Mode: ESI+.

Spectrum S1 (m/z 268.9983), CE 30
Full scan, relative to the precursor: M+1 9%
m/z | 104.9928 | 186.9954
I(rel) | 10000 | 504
Probably not a sample metabolite as such: salt cluster ion, C6H9O6Na4+. A better scan would help confirm this. Retention 9.2 min.

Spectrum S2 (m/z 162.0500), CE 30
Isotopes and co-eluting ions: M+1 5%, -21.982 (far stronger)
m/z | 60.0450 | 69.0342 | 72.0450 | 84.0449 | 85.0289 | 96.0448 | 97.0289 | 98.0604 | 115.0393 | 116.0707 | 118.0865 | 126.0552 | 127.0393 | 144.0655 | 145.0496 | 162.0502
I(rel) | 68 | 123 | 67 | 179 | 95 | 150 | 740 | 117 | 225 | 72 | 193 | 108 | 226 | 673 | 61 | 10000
Small ions: 96.0448 C5H6NO+, 84.0449 C4H6NO+, 60.0450 C2H6NO+. Commonly read as 84.0449 (glutamate or glutamine fragment), though other structures fit. Retention 9.2 min.

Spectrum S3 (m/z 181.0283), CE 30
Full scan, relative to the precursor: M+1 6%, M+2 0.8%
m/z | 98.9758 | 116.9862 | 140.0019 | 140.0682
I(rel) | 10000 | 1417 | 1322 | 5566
Probably not a sample metabolite as such: calcium adduct ion, CaC6H9N2O2+. A better scan would help confirm this. Retention 9.2 min.

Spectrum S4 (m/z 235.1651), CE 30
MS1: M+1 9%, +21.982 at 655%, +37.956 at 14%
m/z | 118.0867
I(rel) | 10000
ann | C5H12NO2+
Ion formula C10H23N2O4+; adduct and structure open. A better scan would help confirm this. Retention 9.2 min.

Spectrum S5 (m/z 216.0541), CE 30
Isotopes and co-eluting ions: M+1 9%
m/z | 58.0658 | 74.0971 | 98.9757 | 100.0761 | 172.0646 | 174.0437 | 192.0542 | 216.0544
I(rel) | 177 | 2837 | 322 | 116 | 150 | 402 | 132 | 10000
Losses from the precursor: C2H2O to 174.0437. Small ions: 74.0971 C4H12N+. Retention 9.2 min.

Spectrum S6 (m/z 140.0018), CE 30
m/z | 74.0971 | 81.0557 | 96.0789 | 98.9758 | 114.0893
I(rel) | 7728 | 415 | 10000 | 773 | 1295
Likely inorganic or metal-containing ion. A better scan would help confirm this. The spectrum may be mixed. Retention 9.2 min.

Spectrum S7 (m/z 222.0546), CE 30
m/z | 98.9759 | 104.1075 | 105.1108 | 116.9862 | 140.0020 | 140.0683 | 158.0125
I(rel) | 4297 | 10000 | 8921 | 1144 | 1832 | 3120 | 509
Probably not a sample metabolite as such: calcium adduct ion, CaC8H12N3O2+. A better scan would help confirm this. The spectrum may be mixed. Retention 9.3 min.

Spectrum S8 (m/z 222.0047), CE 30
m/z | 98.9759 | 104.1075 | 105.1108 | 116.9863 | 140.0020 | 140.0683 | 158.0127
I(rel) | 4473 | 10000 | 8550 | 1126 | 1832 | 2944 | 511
Probably not a sample metabolite as such: calcium adduct ion, CaC6H9NO4Na+. The spectrum may be mixed. Retention 9.3 min.

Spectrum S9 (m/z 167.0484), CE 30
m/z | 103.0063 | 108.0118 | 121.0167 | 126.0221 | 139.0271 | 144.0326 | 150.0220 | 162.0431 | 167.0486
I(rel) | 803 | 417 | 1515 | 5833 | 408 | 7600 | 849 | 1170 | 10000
Best ion formula, uncertain: C4H11N2O3S+. The call may need more than this one scan. Retention 9.3 min.

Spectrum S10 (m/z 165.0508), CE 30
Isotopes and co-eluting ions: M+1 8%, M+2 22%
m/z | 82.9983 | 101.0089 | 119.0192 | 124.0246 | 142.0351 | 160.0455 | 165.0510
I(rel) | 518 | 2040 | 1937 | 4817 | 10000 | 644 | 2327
Probably not a sample metabolite as such: magnesium adduct ion, MgC6H9N2O2+. Retention 9.3 min.

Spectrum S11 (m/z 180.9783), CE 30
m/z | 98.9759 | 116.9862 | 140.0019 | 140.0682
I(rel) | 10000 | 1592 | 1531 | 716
Likely inorganic or metal-containing ion. The spectrum may be mixed. Retention 9.4 min.

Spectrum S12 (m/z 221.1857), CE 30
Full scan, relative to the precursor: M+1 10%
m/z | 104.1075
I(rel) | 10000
ann | C5H14NO+
Best ion formula, uncertain: C10H25N2O3+. A better scan would help confirm this. Retention 9.4 min.

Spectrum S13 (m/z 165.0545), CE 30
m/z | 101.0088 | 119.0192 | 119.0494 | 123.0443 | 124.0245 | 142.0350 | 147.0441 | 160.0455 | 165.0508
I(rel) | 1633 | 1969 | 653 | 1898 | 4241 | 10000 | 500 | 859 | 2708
Ion formula C9H9O3+; adduct and structure open. Another ion of the same compound would help confirm this. Much of the strong signal is not assigned to this ion. The spectrum may be mixed. Retention 9.4 min.

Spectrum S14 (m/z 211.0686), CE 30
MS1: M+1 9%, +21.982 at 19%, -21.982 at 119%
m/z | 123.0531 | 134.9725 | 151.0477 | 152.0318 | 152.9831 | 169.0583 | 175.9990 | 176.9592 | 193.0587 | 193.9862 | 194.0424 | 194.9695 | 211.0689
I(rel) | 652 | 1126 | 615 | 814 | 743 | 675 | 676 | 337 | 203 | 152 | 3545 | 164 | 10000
ann | C4H8N2NaO+ (C3H4O3 lost) | - | C5H8N2NaO2+ (C2H4O2 lost) | C5H7NNaO3+ (C2H5NO lost) | - | C5H10N2NaO3+ (C2H2O lost) | - | - | C7H10N2NaO3+ (H2O lost) | - | C7H9NNaO4+ (NH3 lost) | - | precursor
Likely Aceglutamide, CC(=O)NC(CCC(N)=O)C(=O)O (C7H12N2O4, [M+Na]+). Class: Carboxylic acids and derivatives. Retention 9.5 min.
Ranked candidates for C7H12N2O4 [M+Na]+: Aceglutamide, CC(=O)NC(CCC(N)=O)C(=O)O: 0.86; other: 0.14

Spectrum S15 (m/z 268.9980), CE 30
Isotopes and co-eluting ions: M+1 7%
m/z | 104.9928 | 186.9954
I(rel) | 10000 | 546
Probably not a sample metabolite as such: salt cluster ion, C6H9O6Na4+. A better scan would help confirm this. Retention 9.5 min.

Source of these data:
Species: Mus musculus
MS platform: Thermo Q Exactive HF-X Orbitrap
Genotype: hepatic Pptc7 knockout
Treatment: fasting 18 h
Method: HILIC positive mode
Material: Liver
Extract: acetonitrile/methanol/water 4/4/2
Data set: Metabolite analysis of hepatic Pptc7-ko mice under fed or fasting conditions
